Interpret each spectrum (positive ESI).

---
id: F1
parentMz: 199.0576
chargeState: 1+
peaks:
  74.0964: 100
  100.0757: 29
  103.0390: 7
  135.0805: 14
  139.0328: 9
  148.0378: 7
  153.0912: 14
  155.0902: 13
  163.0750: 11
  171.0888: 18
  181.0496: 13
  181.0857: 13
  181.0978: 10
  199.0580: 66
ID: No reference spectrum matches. Formula: undetermined. Low-mass fragments fit 103.0390 C4H7O3+. Retention time: 8.9 min.

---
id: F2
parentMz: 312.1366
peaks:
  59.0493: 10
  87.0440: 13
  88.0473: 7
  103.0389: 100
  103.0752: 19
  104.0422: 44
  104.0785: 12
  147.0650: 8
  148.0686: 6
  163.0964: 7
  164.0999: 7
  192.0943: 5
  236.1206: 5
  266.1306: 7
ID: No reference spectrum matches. Formula: undetermined. Low-mass fragments fit 103.0752 C5H11O2+, 103.0389 C4H7O3+, 87.0440 C4H7O2+, 59.0493 C3H7O+. Retention time: 8.7 min.

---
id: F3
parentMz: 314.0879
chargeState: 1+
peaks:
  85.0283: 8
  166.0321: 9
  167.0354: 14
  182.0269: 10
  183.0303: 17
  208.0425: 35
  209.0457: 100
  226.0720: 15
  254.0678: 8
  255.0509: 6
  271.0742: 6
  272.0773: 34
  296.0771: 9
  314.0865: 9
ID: Ion formula C13H17N2O5S+; adduct and structure open. The selected precursor is its M+1 isotope peak. Retention time: 8.7 min.

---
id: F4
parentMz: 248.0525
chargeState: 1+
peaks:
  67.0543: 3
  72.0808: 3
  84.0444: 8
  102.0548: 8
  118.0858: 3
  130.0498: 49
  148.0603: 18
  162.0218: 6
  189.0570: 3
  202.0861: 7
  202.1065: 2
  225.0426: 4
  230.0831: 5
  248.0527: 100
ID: C10H11NNaO5+; most likely C10H11NO5 as [M+Na]+. No structure assigned. Class: Carboxylic acids and derivatives. This ion alone may not settle the call. Retention time: 8.5 min.
Peak assignments: 67.0543 = C5H7+ | 84.0444 = C4H6NO+ | 102.0548 = C4H8NO2+ | 130.0498 = C5H8NO3+ | 248.0527 = C10H11NNaO5+ precursor

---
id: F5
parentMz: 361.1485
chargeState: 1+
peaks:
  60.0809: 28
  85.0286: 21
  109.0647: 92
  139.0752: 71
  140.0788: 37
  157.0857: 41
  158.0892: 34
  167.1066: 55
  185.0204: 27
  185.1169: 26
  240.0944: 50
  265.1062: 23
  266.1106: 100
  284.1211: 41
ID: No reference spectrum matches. Formula: undetermined. Precursor loses C6H8O6 to 185.1169. Low-mass fragments fit 157.0857 C8H13O3+, 109.0647 C7H9O+, 85.0286 C4H5O2+, 60.0809 C3H10N+. Retention time: 8.8 min.

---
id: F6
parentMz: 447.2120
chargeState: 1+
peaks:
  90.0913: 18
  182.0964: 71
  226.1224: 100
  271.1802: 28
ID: Ion formula probably C23H31N2O7+. Retention time: 8.5 min.
Peak assignments: 90.0913 = C4H12NO+ | 182.0964 = C13H12N+ | 226.1224 = C15H16NO+ | 271.1802 = C17H23N2O+
Possible structures for C23H30N2O7 [M]+ (probability): CC(OCC[N+](C)(C)C1OC(C(=O)[O-])C(O)C(O)C1O)(c1ccccc1)c1ccccn1 22% | not listed 78%

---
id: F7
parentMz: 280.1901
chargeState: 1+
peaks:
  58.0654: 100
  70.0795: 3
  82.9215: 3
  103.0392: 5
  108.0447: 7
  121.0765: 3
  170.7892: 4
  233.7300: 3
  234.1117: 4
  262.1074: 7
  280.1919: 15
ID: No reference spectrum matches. Candidate ion formulas, none certain: C16H26NO3+ (47% of fragment height). If right, neutral C16H25NO3, [M+H]+. Assuming C16H26NO3+: main product ions: 108.0447 C6H6NO+, 103.0392 C4H7O3+, 58.0654 C3H8N+. Retention time: 8.9 min.

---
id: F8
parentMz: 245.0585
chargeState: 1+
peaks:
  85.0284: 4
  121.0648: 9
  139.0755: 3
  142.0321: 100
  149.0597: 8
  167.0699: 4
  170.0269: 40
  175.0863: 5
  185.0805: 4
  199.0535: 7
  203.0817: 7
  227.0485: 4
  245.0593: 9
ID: C9H13N2O4S+; most likely C9H12N2O4S as [M+H]+. No structure assigned. Class: Carboxylic acids and derivatives. A better scan would help confirm this. Retention time: 8.5 min.
Peak assignments: 85.0284 = C4H5O2+ | 121.0648 = C8H9O+ | 142.0321 = C6H8NOS+ | 149.0597 = C9H9O2+ (loss of H4N2O2S) | 170.0269 = C7H8NO2S+ (loss of C2H5NO2) | 199.0535 = C8H11N2O2S+ (loss of CH2O2) | 227.0485 = C9H11N2O3S+ (loss of H2O) | 245.0593 = C9H13N2O4S+ precursor
Possible structures for C9H12N2O4S [M+H]+ (probability): O=C(O)CNC(=O)C1CSC2CCC(=O)N21 (in silico) 11% | Cc1sc(=O)n(CC(=O)NCC(=O)O)c1C 5% | not listed 84%

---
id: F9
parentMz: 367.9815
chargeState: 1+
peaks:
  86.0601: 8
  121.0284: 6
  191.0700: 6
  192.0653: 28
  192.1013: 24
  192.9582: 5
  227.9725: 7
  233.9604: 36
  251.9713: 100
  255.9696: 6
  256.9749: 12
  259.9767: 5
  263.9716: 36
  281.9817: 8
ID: Likely inorganic or metal-containing ion. Retention time: 8.7 min.

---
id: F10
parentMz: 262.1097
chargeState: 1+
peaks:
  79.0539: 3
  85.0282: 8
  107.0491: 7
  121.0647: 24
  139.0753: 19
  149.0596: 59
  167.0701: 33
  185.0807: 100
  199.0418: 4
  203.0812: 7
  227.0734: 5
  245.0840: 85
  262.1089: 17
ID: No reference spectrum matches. Candidate ion formulas, none certain: C11H20NO4S+ (92% of fragment height). Assuming C11H20NO4S+: assigned ions: 245.0840 C11H17O4S+, 227.0734 C11H15O3S+, 185.0807 C9H13O4+, 167.0701 C9H11O3+, 149.0596 C9H9O2+, 139.0753 C8H11O2+, 121.0647 C8H9O+, 107.0491 C7H7O+, 85.0282 C4H5O2+. Precursor loses NH3 to 245.0840. Retention time: 8.5 min.

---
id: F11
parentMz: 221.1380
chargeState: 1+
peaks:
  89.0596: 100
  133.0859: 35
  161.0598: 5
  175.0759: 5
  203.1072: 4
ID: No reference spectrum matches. Candidate ion formulas, none certain: C10H21O5+ (47% of fragment height). Low-mass fragments fit 133.0859 C6H13O3+, 89.0596 C4H9O2+. Retention time: 8.8 min.

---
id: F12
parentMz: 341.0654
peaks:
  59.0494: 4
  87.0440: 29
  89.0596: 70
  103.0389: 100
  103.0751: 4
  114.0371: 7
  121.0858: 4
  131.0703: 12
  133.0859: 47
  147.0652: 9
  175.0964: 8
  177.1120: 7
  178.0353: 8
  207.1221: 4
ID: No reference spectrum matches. Candidate ion formulas, none certain: C10H17N2O9S+ (86% of fragment height). Low-mass fragments fit 147.0652 C6H11O4+, 133.0859 C6H13O3+, 131.0703 C6H11O3+, 103.0389 C4H7O3+, 89.0596 C4H9O2+, 87.0440 C4H7O2+. Retention time: 8.9 min.

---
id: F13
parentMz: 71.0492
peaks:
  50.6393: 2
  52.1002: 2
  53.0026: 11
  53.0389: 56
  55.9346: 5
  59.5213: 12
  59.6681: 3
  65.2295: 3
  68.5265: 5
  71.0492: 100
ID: C4H7O+; most likely C4H6O as [M+H]+. No structure assigned. Retention time: 8.9 min.
Peak assignments: 53.0389 = C4H5+ (loss of H2O) | 71.0492 = C4H7O+ precursor
Possible structures for C4H6O [M+H]+ (probability): Methyl vinyl ketone, C=CC(C)=O 8% | Methacrolein, C=C(C)C=O 6% | not listed 86%

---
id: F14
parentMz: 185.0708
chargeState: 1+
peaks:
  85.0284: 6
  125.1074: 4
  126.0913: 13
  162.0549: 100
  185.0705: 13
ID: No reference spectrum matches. Formula: undetermined. Retention time: 8.6 min.

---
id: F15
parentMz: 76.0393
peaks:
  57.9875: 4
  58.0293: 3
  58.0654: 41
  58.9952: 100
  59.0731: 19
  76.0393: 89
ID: Ion formula probably C2H6NO2+. A better scan would help confirm this. Some main peaks are unassigned, so the spectrum may be mixed. Retention time: 8.8 min.

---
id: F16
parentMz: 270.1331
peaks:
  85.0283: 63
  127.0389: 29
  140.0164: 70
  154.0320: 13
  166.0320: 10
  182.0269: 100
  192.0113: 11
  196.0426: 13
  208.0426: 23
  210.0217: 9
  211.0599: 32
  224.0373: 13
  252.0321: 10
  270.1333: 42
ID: Ion formula probably C13H20NO5+. Some main peaks are unassigned, so the spectrum may be mixed. Retention time: 8.5 min.

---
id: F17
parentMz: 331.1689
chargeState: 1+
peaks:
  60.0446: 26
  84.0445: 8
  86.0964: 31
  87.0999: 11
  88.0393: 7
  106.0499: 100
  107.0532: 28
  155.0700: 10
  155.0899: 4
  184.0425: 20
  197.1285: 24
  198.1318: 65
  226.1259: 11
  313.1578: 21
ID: Ion formula probably C14H24N3O6+. The selected precursor is its M+1 isotope peak. Retention time: 8.6 min.

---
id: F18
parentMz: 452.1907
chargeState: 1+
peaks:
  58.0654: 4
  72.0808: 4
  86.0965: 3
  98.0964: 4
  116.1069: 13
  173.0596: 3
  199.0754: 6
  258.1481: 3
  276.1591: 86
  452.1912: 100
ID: Tentatively CC(C)NCC(O)COc1ccc(OC2OC(C(=O)O)C(O)C(O)C2O)c2ccccc12 or a related isomer (C22H29NO9, [M+H]+). Class: Organooxygen compounds. Retention time: 8.5 min.
Peak assignments: 58.0654 = C3H8N+ | 72.0808 = C4H10N+ | 98.0964 = C6H12N+ | 116.1069 = C6H14NO+ | 199.0754 = C13H11O2+ | 276.1591 = C16H22NO3+ | 452.1912 = C22H30NO9+ precursor
Possible structures for C22H29NO9 [M+H]+ (probability): CC(C)NCC(O)COc1ccc(OC2OC(C(=O)O)C(O)C(O)C2O)c2ccccc12 56% | CC(C)NCC(COc1ccc(O)c2ccccc12)OC1OC(C(=O)O)C(O)C(O)C1O 11% | not listed 33%

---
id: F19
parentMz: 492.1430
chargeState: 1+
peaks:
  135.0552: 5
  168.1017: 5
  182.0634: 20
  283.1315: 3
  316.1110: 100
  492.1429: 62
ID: Ion formula probably C22H26N3O8S+. Retention time: 8.7 min.
Peak assignments: 135.0552 = C7H7N2O+ | 168.1017 = C9H14NO2+ | 182.0634 = C9H12NOS+ | 316.1110 = C16H18N3O2S+ | 492.1429 = C22H26N3O8S+ precursor
Possible structures for C22H25N3O8S [M+H]+ (probability): COc1c(C)cnc(CSc2nc3ccc(OC4OC(C(=O)O)C(O)C(O)C4O)cc3[nH]2)c1C (in silico) 17% | not listed 83%

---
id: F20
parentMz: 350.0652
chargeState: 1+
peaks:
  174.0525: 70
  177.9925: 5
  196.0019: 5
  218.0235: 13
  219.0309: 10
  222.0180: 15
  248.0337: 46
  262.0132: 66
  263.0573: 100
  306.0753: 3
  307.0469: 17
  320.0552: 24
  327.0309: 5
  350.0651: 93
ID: Ion formula probably C19H12NO6+. Retention time: 8.6 min.
Peak assignments: 263.0573 = C16H9NO3+• | 307.0469 = C17H9NO5+• | 320.0552 = C18H10NO5+ (loss of CH2O) | 350.0651 = C19H12NO6+ precursor
Possible structures for C19H11NO6 [M+H]+ (probability): Hypecoumine, O=C1OC(c2nccc3cc4c(cc23)OCO4)c2ccc3c(c21)OCO3 38% | not listed 62%

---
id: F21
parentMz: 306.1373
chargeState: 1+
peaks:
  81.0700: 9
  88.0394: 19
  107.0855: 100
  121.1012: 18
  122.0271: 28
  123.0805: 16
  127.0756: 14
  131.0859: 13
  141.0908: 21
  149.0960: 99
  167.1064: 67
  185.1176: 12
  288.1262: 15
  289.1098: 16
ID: C13H24NO5S+; most likely C13H23NO5S as [M+H]+. No structure assigned. Class: Carboxylic acids and derivatives. Retention time: 8.9 min.
Peak assignments: 81.0700 = C6H9+ | 88.0394 = C3H6NO2+ | 107.0855 = C8H11+ | 121.1012 = C9H13+ | 122.0271 = C3H8NO2S+ | 123.0805 = C8H11O+ | 127.0756 = C7H11O2+ | 131.0859 = C10H11+ | 141.0908 = C8H13O2+ | 149.0960 = C10H13O+ | 167.1064 = C10H15O2+ | 185.1176 = C10H17O3+ | 288.1262 = C13H22NO4S+ (loss of H2O) | 289.1098 = C13H21O5S+ (loss of NH3)

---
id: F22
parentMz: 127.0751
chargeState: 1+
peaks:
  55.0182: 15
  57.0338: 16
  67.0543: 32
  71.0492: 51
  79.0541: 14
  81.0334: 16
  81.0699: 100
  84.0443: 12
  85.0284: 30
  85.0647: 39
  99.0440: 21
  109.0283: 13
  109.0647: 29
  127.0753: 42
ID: C7H11O2+; most likely C7H10O2 as [M+H]+. No structure assigned. Retention time: 8.9 min.
Peak assignments: 55.0182 = C3H3O+ (loss of C4H8O) | 57.0338 = C3H5O+ (loss of C4H6O) | 67.0543 = C5H7+ (loss of C2H4O2) | 71.0492 = C4H7O+ (loss of C3H4O) | 79.0541 = C6H7+ (loss of CH4O2) | 81.0334 = C5H5O+ (loss of C2H6O) | 81.0699 = C6H9+ (loss of CH2O2) | 85.0284 = C4H5O2+ (loss of C3H6) | 85.0647 = C5H9O+ (loss of C2H2O) | 99.0440 = C5H7O2+ (loss of C2H4) | 109.0647 = C7H9O+ (loss of H2O) | 127.0753 = C7H11O2+ precursor

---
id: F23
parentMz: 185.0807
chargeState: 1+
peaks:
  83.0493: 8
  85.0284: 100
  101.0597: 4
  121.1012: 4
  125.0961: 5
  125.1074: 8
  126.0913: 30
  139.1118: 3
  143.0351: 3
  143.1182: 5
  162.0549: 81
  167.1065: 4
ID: Ion formula probably C9H13O4+. This ion alone may not settle the call. Some main peaks are unassigned, so the spectrum may be mixed. Retention time: 8.6 min.

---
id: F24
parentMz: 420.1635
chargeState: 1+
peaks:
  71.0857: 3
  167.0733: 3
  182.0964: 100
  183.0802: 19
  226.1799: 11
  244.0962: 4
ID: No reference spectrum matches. Candidate ion formulas, none certain: C21H26NO8+ (78% of fragment height). Retention time: 9.0 min.

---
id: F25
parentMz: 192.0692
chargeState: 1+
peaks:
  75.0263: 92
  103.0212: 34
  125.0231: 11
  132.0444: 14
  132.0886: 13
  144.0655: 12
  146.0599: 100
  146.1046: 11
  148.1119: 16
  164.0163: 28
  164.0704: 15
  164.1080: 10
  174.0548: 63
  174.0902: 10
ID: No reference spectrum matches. Formula: undetermined. Precursor loses CH4S to 144.0655. Low-mass fragments fit 144.0655 C6H10NO3+. Retention time: 8.5 min.

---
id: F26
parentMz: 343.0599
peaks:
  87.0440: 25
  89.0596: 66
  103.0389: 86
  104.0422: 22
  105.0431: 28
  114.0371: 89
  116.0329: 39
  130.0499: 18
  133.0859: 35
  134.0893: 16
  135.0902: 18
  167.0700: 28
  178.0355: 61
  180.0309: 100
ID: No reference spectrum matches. Formula: undetermined. Low-mass fragments fit 133.0859 C6H13O3+, 130.0499 C5H8NO3+, 103.0389 C4H7O3+, 89.0596 C4H9O2+, 87.0440 C4H7O2+. Retention time: 8.9 min.

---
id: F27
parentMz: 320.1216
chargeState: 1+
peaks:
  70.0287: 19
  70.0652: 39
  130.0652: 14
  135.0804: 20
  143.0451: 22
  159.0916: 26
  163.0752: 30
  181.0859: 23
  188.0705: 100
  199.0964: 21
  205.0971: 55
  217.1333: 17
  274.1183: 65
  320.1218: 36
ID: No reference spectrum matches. Formula: undetermined. Low-mass fragments fit 159.0916 C10H11N2+, 143.0451 C5H7N2O3+, 135.0804 C9H11O+, 130.0652 C9H8N+, 70.0652 C4H8N+, 70.0287 C3H4NO+. Retention time: 9.0 min.

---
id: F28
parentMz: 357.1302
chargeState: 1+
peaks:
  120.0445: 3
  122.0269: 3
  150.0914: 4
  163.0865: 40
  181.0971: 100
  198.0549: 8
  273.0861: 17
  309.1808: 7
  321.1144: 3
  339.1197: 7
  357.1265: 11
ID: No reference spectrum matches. Formula: undetermined. Retention time: 8.5 min.

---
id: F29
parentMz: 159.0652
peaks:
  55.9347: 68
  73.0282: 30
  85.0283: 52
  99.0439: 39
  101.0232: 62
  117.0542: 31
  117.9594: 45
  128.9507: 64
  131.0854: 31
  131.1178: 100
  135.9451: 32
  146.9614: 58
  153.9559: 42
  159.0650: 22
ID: Ion formula probably C7H11O4+. Some main peaks are unassigned, so the spectrum may be mixed. Retention time: 8.7 min.

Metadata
Species: Homo sapiens
Sample: method: LC-MS/MS positive, data-dependent MS2 setting IE1; material: urine; treatment: nonsmokers
Study: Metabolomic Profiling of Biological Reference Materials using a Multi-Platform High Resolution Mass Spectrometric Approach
Keywords: Metabolomics, Biofluid
